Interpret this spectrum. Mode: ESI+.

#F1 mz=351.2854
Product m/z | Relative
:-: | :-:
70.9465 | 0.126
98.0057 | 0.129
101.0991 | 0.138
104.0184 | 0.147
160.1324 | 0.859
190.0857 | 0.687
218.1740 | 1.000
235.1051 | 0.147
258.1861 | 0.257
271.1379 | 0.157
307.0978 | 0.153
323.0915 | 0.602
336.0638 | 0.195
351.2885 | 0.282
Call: Tentative composition C17H39N2O5+. This scan alone may not settle the call. Retention 4.5 min.

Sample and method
Source given for the study: environmental samples
Acquired on: LTQ Orbitrap Elite
Study design: Coastal water and aerosol were sampled near a polluted river mouth and a reference pier to test whether coastal water pollution transfers to the air in sea spray aerosol. Non-targeted LC-MS/MS profiled dissolved organic matter in water and aerosol extracts from several sites.
Sample: material: seawater or river water; latitude and longitude as deposited: 32.55 N, 117.08 W; extract: PPL solid-phase extraction; site: Tijuana River; setting: river water (Tijuana River); method: LC-MS/MS positive mode, LTQ Orbitrap Elite
Study: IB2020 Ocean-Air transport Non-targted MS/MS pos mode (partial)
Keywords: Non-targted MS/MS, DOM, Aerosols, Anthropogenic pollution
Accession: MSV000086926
